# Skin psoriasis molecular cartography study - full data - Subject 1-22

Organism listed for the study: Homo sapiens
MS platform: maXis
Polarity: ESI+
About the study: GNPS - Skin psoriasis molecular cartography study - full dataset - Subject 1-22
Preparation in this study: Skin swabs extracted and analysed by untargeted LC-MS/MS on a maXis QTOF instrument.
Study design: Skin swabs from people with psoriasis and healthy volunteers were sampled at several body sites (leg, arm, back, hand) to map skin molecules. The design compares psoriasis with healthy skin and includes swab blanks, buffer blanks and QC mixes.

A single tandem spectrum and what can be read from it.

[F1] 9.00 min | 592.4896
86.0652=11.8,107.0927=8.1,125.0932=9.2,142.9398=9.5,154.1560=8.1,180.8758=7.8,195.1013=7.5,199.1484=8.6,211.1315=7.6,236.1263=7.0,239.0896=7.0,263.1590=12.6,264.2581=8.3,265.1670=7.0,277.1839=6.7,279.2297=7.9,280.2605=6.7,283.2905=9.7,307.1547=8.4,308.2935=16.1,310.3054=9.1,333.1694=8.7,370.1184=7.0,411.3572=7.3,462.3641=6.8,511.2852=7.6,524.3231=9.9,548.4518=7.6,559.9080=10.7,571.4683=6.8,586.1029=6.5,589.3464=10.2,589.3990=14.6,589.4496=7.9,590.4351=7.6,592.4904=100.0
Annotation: Ion formula C34H67NNaO5+; adduct and structure open. This ion alone may not settle the call.
